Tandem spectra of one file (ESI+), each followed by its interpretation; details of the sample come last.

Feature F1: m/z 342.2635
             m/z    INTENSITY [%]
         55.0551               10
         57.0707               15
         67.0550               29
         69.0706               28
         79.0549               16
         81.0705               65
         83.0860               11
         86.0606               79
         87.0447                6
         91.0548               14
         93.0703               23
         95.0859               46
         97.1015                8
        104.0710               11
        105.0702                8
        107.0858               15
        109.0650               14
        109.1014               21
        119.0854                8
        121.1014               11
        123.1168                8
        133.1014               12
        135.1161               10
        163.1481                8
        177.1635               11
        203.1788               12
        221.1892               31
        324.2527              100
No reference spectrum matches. No confident formula. Losses from the precursor: H2O to 324.2527. By mass alone: 163.1481 C12H19+, 133.1014 C10H13+, 123.1168 C9H15+, 121.1014 C9H13+, 119.0854 C9H11+, 109.1014 C8H13+, 109.0650 C7H9O+, 107.0858 C8H11+, 105.0702 C8H9+, 104.0710 C4H10NO2+, 97.1015 C7H13+, 95.0859 C7H11+, 93.0703 C7H9+, 91.0548 C7H7+, 87.0447 C4H7O2+, 86.0606 C4H8NO+, 83.0860 C6H11+, 81.0705 C6H9+, 79.0549 C6H7+, 69.0706 C5H9+, 67.0550 C5H7+. Eluted at 219 s.

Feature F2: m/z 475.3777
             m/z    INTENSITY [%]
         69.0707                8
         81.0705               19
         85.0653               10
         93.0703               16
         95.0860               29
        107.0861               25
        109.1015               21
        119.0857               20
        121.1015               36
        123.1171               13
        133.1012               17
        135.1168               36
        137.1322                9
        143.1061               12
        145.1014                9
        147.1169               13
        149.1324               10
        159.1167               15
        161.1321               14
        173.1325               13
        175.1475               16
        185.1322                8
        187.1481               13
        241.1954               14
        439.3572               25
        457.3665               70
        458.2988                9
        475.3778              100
Composition C30H51O4+; not identified further. Eluted at 225 s.
Assigned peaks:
- 69.0707: C5H9+
- 81.0705: C6H9+
- 85.0653: C5H9O+
- 93.0703: C7H9+
- 95.0860: C7H11+
- 107.0861: C8H11+
- 109.1015: C8H13+
- 119.0857: C9H11+
- 121.1015: C9H13+
- 123.1171: C9H15+
- 133.1012: C10H13+
- 135.1168: C10H15+
- 137.1322: C10H17+
- 143.1061: C8H15O2+
- 145.1014: C11H13+
- 147.1169: C11H15+
- 149.1324: C11H17+
- 159.1167: C12H15+
- 161.1321: C12H17+
- 173.1325: C13H17+
- 185.1322: C14H17+
- 187.1481: C14H19+
- 241.1954: C18H25+
- 439.3572: C30H47O2+ (loss of 2 H2O)
- 475.3778: C30H51O4+ (precursor)

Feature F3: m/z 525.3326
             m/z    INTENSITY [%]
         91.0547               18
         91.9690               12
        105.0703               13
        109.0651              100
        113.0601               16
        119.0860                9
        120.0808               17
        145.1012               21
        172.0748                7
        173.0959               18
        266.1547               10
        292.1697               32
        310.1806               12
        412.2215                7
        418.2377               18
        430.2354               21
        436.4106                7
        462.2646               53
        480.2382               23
Likely formula C31H41NO5 ([M+NH4]+, ion C31H45N2O5+). Eluted at 232 s.
Assigned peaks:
- 91.0547: C7H7+
- 105.0703: C8H9+
- 109.0651: C7H9O+
- 113.0601: C6H9O2+
- 119.0860: C9H11+
- 120.0808: C8H10N+
- 145.1012: C11H13+
- 173.0959: C12H13O+
- 266.1547: C18H20NO+
- 292.1697: C20H22NO+
- 310.1806: C20H24NO2+
- 462.2646: C29H36NO4+ (loss of C2H9NO)

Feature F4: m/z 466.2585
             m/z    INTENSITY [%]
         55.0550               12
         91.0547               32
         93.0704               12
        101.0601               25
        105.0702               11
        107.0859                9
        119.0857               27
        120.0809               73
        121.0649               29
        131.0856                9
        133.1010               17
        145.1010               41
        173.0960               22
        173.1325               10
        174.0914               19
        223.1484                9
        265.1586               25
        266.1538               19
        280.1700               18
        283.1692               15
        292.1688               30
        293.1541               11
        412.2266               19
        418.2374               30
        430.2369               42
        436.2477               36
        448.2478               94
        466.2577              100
Tentative composition C28H36NO5+. Eluted at 232 s.
Assigned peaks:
- 55.0550: C4H7+
- 91.0547: C7H7+
- 93.0704: C7H9+
- 101.0601: C5H9O2+
- 105.0702: C8H9+
- 107.0859: C8H11+
- 119.0857: C9H11+
- 120.0809: C8H10N+
- 121.0649: C8H9O+
- 131.0856: C10H11+
- 133.1010: C10H13+
- 145.1010: C11H13+
- 173.0960: C12H13O+
- 173.1325: C13H17+
- 174.0914: C11H12NO+
- 223.1484: C17H19+
- 265.1586: C19H21O+
- 266.1538: C18H20NO+
- 280.1700: C19H22NO+
- 283.1692: C19H23O2+
- 292.1688: C17H24O4+•
- 293.1541: C20H21O2+
- 412.2266: C28H30NO2+ (loss of 3 H2O)
- 418.2374: C27H32NO3+ (loss of CH4O2)
- 436.2477: C27H34NO4+ (loss of CH2O)
- 448.2478: C28H34NO4+ (loss of H2O)
- 466.2577: C28H36NO5+ (precursor)

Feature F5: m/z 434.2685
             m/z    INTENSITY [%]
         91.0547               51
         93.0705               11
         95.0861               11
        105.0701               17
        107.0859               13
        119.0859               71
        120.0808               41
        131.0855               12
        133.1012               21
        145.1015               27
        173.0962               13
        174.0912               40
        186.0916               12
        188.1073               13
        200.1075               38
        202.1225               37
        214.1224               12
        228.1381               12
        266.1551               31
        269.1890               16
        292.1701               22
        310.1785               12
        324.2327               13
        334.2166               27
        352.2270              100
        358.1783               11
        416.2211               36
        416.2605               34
Tentative composition C28H36NO3+. Eluted at 233 s.
Assigned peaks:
- 91.0547: C7H7+
- 93.0705: C7H9+
- 95.0861: C7H11+
- 105.0701: C8H9+
- 107.0859: C8H11+
- 119.0859: C9H11+
- 120.0808: C8H10N+
- 131.0855: C10H11+
- 133.1012: C10H13+
- 145.1015: C11H13+
- 173.0962: C12H13O+
- 174.0912: C11H12NO+
- 186.0916: C12H12NO+
- 188.1073: C12H14NO+
- 200.1075: C13H14NO+
- 202.1225: C13H16NO+
- 214.1224: C14H16NO+
- 228.1381: C15H18NO+
- 266.1551: C18H20NO+
- 292.1701: C20H22NO+
- 324.2327: C22H30NO+
- 334.2166: C23H28NO+
- 352.2270: C23H30NO2+ (loss of C5H6O)
- 416.2605: C28H34NO2+ (loss of H2O)

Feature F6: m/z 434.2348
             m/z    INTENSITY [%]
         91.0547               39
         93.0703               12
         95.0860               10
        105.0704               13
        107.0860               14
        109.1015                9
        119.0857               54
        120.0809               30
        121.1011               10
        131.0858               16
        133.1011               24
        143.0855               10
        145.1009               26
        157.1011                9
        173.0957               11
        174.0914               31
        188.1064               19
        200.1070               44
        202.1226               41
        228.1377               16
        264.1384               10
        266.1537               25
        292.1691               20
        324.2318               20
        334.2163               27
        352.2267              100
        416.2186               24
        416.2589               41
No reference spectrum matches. No confident formula. By mass alone: 157.1011 C12H13+, 145.1009 C11H13+, 143.0855 C11H11+, 133.1011 C10H13+, 131.0858 C10H11+, 121.1011 C9H13+, 120.0809 C8H10N+, 119.0857 C9H11+, 109.1015 C8H13+, 107.0860 C8H11+, 105.0704 C8H9+, 95.0860 C7H11+, 93.0703 C7H9+, 91.0547 C7H7+. Eluted at 233 s.

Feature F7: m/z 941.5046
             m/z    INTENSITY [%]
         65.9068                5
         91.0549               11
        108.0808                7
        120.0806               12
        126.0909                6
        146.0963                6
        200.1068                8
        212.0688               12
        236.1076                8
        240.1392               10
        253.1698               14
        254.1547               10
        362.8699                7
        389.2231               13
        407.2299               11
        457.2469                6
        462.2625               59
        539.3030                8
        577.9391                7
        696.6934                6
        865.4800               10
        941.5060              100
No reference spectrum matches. No confident formula. By mass alone: 146.0963 C10H12N+, 120.0806 C8H10N+, 108.0808 C7H10N+, 91.0549 C7H7+. Eluted at 236 s.

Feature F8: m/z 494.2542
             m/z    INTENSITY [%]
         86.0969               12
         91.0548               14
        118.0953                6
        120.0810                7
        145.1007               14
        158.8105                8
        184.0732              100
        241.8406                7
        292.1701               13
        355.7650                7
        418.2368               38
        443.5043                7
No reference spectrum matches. Formula candidates: C29H36NO6+ (score 0.68, explains 64%). Assuming C29H36NO6+: main product ions: 292.1701 C20H22NO+, 145.1007 C11H13+, 120.0810 C8H10N+, 91.0548 C7H7+, 86.0969 C5H12N+. Eluted at 250 s.

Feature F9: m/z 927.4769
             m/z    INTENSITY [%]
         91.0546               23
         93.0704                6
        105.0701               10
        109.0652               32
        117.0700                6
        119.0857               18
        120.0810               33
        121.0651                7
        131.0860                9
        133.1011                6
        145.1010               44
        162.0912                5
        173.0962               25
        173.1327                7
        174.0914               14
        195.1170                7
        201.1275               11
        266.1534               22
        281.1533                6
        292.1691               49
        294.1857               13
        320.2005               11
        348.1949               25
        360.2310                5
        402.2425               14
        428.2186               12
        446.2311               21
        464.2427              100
Likely formula C28H33NO5 ([2M+H]+, ion C56H67N2O10+). This ion alone may not settle the call. Eluted at 258 s.
Assigned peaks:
- 91.0546: C7H7+
- 93.0704: C7H9+
- 105.0701: C8H9+
- 109.0652: C7H9O+
- 117.0700: C9H9+
- 119.0857: C9H11+
- 120.0810: C8H10N+
- 121.0651: C8H9O+
- 131.0860: C10H11+
- 133.1011: C10H13+
- 145.1010: C11H13+
- 162.0912: C10H12NO+
- 173.0962: C12H13O+
- 173.1327: C13H17+
- 174.0914: C11H12NO+
- 195.1170: C15H15+
- 201.1275: C14H17O+
- 281.1533: C19H21O2+
- 292.1691: C20H22NO+
- 294.1857: C20H24NO+
- 320.2005: C22H26NO+
- 348.1949: C20H28O5+•
- 402.2425: C27H32NO2+
- 428.2186: C25H32O6+•
- 446.2311: C25H34O7+•
- 464.2427: C28H34NO5+

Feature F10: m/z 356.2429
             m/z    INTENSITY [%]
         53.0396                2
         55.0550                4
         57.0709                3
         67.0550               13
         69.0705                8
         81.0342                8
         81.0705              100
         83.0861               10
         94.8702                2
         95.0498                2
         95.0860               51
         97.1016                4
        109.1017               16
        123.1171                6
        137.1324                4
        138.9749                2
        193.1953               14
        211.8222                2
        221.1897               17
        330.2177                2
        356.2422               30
Tentative composition C19H34NO5+. The call may need more than this one scan. Eluted at 260 s.
Assigned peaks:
- 67.0550: C5H7+
- 69.0705: C5H9+
- 81.0342: C5H5O+
- 81.0705: C6H9+
- 83.0861: C6H11+
- 95.0860: C7H11+
- 109.1017: C8H13+
- 123.1171: C9H15+
- 193.1953: C14H25+
- 221.1897: C15H25O+
- 356.2422: C19H34NO5+ (precursor)

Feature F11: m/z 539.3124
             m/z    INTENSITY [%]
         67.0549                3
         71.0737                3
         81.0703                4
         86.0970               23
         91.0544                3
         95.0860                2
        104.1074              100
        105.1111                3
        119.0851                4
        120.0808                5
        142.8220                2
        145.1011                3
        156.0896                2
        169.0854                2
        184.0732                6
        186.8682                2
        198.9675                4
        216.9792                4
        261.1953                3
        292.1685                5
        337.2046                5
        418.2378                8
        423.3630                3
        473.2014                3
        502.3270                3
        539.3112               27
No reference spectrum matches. No confident formula. By mass alone: 104.1074 C5H14NO+, 86.0970 C5H12N+. Eluted at 269 s.

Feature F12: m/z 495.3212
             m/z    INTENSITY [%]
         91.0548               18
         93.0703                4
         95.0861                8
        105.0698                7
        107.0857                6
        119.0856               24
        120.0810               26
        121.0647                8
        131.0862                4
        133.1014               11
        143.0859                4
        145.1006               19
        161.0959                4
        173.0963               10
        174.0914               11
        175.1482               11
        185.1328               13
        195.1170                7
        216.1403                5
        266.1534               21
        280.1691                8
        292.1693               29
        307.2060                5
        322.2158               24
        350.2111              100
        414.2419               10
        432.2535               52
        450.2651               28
Likely formula C30H39NO4 ([M+NH4]+, ion C30H43N2O4+). Eluted at 271 s.
Assigned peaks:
- 91.0548: C7H7+
- 93.0703: C7H9+
- 95.0861: C7H11+
- 105.0698: C8H9+
- 107.0857: C8H11+
- 119.0856: C9H11+
- 120.0810: C8H10N+
- 121.0647: C8H9O+
- 131.0862: C10H11+
- 133.1014: C10H13+
- 143.0859: C11H11+
- 145.1006: C11H13+
- 173.0963: C12H13O+
- 174.0914: C11H12NO+
- 175.1482: C13H19+
- 185.1328: C14H17+
- 195.1170: C15H15+
- 292.1693: C20H22NO+
- 307.2060: C22H27O+
- 322.2158: C19H30O4+•
- 350.2111: C23H28NO2+
- 432.2535: C28H34NO3+ (loss of C2H9NO)
- 450.2651: C28H36NO4+ (loss of C2H7N)

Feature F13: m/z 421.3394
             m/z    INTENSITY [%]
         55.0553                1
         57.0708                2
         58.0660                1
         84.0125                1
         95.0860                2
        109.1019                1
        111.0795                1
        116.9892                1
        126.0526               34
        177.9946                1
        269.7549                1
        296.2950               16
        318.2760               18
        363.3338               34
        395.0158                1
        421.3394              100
Composition C23H46N2NaO3+; not identified further. Eluted at 275 s.

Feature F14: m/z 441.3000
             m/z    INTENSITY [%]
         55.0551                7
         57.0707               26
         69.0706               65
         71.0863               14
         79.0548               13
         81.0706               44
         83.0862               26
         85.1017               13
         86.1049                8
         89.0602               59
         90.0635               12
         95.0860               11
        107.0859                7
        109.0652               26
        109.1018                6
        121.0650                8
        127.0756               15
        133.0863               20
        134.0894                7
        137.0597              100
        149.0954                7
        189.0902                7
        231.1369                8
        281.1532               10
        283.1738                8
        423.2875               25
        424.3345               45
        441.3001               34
Tentative composition C28H41O4+. Eluted at 277 s.
Assigned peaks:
- 55.0551: C4H7+
- 57.0707: C4H9+
- 69.0706: C5H9+
- 71.0863: C5H11+
- 79.0548: C6H7+
- 81.0706: C6H9+
- 83.0862: C6H11+
- 85.1017: C6H13+
- 95.0860: C7H11+
- 107.0859: C8H11+
- 109.0652: C7H9O+
- 109.1018: C8H13+
- 121.0650: C8H9O+
- 127.0756: C7H11O2+
- 137.0597: C8H9O2+
- 281.1532: C19H21O2+
- 441.3001: C28H41O4+ (precursor)

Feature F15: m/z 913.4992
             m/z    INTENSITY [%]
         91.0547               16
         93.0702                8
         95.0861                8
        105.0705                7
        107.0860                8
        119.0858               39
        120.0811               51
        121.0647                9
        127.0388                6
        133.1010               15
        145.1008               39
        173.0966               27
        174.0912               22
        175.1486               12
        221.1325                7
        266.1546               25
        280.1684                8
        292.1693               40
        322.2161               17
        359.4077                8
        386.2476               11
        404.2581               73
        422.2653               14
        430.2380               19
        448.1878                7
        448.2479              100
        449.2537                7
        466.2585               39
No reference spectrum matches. No confident formula. By mass alone: 133.1010 C10H13+, 120.0811 C8H10N+, 119.0858 C9H11+, 107.0860 C8H11+, 105.0705 C8H9+, 95.0861 C7H11+, 93.0702 C7H9+, 91.0547 C7H7+. Eluted at 279 s.

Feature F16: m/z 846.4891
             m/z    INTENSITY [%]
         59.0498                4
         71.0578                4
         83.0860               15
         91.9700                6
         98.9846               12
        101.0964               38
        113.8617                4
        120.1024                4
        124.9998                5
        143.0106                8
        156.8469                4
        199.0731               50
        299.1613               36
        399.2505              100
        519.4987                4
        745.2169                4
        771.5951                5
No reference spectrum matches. No confident formula. By mass alone: 101.0964 C6H13O+, 83.0860 C6H11+. Eluted at 281 s.

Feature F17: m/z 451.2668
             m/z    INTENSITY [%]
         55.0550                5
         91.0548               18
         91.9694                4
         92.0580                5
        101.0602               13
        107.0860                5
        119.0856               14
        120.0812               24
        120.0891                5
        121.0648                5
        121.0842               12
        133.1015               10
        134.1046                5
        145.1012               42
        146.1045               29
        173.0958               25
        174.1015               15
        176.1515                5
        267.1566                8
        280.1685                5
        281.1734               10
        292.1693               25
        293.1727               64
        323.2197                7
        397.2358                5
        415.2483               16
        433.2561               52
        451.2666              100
Composition C28H36NO4+; not identified further. What was isolated is the M+1 isotope of that ion. Eluted at 284 s.

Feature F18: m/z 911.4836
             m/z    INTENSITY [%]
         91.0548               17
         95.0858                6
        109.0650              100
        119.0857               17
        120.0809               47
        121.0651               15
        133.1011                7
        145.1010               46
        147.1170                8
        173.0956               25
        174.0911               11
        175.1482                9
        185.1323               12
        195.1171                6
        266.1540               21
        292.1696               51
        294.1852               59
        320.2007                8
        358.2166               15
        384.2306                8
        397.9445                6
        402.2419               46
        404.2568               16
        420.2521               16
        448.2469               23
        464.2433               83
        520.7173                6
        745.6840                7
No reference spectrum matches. No confident formula. By mass alone: 147.1170 C11H15+, 145.1010 C11H13+, 133.1011 C10H13+, 121.0651 C8H9O+, 120.0809 C8H10N+, 119.0857 C9H11+, 109.0650 C7H9O+, 95.0858 C7H11+, 91.0548 C7H7+. Eluted at 285 s.

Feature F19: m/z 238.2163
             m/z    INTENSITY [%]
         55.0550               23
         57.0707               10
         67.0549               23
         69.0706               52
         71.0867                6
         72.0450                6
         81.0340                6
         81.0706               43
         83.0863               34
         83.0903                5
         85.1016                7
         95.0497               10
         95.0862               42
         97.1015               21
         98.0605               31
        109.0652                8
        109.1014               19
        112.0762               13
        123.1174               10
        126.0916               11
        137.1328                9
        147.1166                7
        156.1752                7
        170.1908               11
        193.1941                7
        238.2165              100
Tentative composition C15H28NO+. The call may need more than this one scan. Eluted at 290 s.
Assigned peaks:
- 55.0550: C4H7+
- 57.0707: C4H9+
- 67.0549: C5H7+
- 69.0706: C5H9+
- 72.0450: C3H6NO+
- 81.0340: C5H5O+
- 81.0706: C6H9+
- 83.0863: C6H11+
- 85.1016: C6H13+
- 95.0497: C6H7O+
- 95.0862: C7H11+
- 97.1015: C7H13+
- 98.0605: C5H8NO+
- 109.0652: C7H9O+
- 109.1014: C8H13+
- 112.0762: C6H10NO+
- 123.1174: C9H15+
- 126.0916: C7H12NO+
- 137.1328: C10H17+
- 156.1752: C10H22N+ (loss of C5H6O)
- 170.1908: C11H24N+ (loss of C4H4O)
- 238.2165: C15H28NO+ (precursor)

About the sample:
Species: Solanum tuberosum
MS platform: Orbitrap
Material: tuber skin (periderm)
Extract: methanol with 1% acetic acid
Keywords: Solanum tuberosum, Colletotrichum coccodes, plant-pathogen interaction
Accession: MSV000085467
